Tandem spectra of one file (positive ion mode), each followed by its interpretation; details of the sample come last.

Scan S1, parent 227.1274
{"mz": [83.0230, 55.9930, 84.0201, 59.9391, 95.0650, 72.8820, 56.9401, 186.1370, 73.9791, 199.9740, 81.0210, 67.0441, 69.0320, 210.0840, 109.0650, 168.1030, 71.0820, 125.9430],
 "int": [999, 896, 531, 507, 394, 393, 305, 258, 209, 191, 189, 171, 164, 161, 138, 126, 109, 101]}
Ion formula probably C12H19O4+. This scan alone may not settle the call. Much of the strong signal is not assigned to this ion. It comes off at 3328 s.

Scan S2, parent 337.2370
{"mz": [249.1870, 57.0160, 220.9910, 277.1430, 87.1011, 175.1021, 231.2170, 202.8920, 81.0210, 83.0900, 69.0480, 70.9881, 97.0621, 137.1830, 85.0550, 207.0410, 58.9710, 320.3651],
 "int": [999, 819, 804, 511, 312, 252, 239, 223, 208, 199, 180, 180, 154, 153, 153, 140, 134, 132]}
Ion formula probably C20H33O4+. This scan alone may not settle the call. Much of the strong signal is not assigned to this ion. It comes off at 3329 s.

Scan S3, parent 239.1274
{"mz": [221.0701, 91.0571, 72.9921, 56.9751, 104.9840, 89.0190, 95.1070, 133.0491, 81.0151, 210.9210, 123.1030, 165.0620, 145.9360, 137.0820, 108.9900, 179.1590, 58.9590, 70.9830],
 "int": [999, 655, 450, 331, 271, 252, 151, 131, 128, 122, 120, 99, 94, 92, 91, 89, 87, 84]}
Not annotated. It comes off at 3329 s.

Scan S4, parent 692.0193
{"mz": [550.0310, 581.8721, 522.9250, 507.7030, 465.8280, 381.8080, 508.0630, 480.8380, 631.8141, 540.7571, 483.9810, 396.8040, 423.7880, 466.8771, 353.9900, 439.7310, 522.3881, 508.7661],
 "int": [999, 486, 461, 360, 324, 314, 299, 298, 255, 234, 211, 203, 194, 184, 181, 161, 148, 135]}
Likely inorganic or metal-containing ion. It comes off at 3329 s.

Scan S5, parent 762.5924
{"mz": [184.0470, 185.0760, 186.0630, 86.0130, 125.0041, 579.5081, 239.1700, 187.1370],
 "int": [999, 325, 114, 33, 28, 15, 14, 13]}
Ion formula probably C42H83NO8P+. What was isolated is the M+2 isotope of that ion. It comes off at 3329 s.

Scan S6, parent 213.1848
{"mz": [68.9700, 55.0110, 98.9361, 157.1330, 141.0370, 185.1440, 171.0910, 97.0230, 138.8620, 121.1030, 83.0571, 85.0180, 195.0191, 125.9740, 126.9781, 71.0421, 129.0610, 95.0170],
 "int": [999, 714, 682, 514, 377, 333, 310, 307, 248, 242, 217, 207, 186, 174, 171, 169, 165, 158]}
Ion formula probably C13H25O2+. Much of the strong signal is not assigned to this ion. It comes off at 3330 s.

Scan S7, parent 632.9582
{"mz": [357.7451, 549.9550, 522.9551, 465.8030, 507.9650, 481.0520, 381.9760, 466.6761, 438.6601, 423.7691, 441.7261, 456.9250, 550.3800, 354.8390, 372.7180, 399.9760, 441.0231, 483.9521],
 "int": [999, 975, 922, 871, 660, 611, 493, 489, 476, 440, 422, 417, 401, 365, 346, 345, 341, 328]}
Likely inorganic or metal-containing ion. It comes off at 3330 s.

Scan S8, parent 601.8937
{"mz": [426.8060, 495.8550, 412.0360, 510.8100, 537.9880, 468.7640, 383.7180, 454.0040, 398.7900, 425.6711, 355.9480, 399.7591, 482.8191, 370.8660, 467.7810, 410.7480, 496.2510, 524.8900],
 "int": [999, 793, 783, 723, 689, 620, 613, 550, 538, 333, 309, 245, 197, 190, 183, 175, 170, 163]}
Likely inorganic or metal-containing ion. It comes off at 3330 s.

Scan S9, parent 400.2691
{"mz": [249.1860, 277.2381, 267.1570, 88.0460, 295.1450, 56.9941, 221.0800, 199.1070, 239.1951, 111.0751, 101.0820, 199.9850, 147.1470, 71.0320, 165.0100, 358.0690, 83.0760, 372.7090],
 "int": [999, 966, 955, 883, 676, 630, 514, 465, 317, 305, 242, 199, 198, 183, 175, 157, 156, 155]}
Ion formula probably C21H38NO6+. Much of the strong signal is not assigned to this ion. It comes off at 3331 s.

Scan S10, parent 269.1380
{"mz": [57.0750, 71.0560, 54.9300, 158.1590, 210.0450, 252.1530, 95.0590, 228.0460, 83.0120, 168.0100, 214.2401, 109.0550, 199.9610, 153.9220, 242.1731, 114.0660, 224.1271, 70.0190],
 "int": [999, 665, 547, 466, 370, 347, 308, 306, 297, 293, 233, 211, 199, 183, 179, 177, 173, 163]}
No confident match or formula. It comes off at 3331 s.

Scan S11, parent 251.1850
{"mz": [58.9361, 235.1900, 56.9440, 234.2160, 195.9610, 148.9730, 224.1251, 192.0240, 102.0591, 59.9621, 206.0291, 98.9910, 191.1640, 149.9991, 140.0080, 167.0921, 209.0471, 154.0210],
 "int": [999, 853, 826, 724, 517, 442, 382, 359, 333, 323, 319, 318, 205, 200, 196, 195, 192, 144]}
Neutral losses: C2H4O2 to 191.1640. It comes off at 3331 s.

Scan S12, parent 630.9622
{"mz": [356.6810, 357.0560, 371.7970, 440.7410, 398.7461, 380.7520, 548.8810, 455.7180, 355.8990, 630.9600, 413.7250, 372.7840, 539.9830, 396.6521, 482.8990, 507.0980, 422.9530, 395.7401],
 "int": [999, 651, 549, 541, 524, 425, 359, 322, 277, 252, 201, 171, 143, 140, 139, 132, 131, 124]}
Likely inorganic or metal-containing ion. It comes off at 3331 s.

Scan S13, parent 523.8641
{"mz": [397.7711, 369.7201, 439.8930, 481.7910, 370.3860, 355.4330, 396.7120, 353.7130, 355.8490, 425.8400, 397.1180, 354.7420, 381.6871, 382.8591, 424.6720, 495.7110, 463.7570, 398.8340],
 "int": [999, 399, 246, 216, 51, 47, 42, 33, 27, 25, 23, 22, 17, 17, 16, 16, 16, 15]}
Likely inorganic or metal-containing ion. It comes off at 3331 s.

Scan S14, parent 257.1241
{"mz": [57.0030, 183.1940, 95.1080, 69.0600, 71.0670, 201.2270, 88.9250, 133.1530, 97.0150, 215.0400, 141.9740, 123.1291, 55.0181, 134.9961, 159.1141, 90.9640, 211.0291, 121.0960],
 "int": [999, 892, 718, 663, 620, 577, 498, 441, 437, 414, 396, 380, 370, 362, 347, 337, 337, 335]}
No annotation. It comes off at 3331 s.

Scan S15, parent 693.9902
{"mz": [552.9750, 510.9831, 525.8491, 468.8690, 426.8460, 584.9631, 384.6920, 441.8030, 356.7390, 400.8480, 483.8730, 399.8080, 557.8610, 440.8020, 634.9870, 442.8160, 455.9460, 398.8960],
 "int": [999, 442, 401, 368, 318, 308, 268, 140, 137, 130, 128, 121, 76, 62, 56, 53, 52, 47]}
Likely inorganic or metal-containing ion. It comes off at 3331 s.

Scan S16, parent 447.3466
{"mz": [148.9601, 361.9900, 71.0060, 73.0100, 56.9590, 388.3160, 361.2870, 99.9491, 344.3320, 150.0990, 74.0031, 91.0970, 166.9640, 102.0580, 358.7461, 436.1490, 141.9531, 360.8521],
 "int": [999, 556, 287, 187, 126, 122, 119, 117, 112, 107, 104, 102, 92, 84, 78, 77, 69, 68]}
Ion formula probably C28H47O4+. Much of the strong signal is not assigned to this ion. It comes off at 3331 s.

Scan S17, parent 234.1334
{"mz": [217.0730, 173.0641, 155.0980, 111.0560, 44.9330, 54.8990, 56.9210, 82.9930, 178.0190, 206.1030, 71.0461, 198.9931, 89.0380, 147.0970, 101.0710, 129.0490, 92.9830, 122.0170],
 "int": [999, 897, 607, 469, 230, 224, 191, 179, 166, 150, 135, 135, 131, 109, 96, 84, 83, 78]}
No annotation. It comes off at 3332 s.

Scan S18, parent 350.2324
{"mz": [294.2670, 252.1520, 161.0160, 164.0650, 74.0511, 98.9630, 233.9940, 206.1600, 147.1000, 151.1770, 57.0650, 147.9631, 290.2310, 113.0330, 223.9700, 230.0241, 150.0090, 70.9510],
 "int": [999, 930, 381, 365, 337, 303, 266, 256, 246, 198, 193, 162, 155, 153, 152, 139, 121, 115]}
Ion formula probably C20H32NO4+. Much of the strong signal is not assigned to this ion. It comes off at 3332 s.

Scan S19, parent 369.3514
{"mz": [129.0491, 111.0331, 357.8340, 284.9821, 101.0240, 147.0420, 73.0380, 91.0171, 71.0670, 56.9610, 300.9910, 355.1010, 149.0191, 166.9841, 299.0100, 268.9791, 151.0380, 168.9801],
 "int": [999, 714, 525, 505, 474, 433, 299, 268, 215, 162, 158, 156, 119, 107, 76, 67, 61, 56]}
Ion formula probably C27H45+. Possibly formed in the source. Much of the strong signal is not assigned to this ion. It comes off at 3332 s.

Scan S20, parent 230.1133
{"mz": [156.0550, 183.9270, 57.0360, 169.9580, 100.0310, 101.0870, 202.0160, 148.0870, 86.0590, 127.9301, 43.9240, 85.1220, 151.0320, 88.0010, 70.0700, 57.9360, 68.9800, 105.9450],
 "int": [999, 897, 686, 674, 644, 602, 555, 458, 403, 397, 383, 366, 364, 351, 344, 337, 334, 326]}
No annotation. It comes off at 3333 s.

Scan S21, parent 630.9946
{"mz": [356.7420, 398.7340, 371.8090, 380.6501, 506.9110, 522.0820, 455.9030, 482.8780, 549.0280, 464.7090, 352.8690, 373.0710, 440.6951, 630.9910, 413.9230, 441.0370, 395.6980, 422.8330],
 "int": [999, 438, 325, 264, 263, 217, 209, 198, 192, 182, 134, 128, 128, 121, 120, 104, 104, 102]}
Likely inorganic or metal-containing ion. It comes off at 3334 s.

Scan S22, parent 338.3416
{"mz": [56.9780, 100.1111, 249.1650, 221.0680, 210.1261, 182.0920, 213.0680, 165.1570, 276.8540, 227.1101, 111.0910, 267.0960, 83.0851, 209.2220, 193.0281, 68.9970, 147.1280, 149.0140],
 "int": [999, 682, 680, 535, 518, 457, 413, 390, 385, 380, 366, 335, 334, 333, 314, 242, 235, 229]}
Not annotated. It comes off at 3334 s.

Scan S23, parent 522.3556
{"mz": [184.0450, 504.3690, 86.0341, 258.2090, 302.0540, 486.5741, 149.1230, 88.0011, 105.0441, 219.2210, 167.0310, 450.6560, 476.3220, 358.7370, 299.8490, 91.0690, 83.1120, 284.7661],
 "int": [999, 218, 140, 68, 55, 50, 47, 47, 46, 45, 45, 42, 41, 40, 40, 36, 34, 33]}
Ion formula probably C26H53NO7P+. It comes off at 3334 s.

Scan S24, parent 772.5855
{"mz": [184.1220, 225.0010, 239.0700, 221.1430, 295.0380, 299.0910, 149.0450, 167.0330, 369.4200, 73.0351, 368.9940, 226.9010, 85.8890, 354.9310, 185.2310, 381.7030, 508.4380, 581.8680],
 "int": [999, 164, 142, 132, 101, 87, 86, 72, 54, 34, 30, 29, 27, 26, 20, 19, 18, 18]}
Ion formula probably C43H83NO8P+. This scan alone may not settle the call. Much of the strong signal is not assigned to this ion. It comes off at 3334 s.

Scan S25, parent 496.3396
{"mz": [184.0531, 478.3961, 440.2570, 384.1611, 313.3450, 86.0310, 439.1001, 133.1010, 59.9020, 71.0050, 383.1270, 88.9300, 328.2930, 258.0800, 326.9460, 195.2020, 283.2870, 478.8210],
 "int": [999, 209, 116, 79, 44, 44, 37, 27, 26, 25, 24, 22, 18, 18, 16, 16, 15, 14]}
Ion formula probably C24H51NO7P+. This scan alone may not settle the call. It comes off at 3335 s.

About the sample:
Species: Homo sapiens
Mass spectrometer: Orbitrap Eclipse
Material: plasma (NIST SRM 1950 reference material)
Method: MS/MS in quadrupole linear ion trap
Data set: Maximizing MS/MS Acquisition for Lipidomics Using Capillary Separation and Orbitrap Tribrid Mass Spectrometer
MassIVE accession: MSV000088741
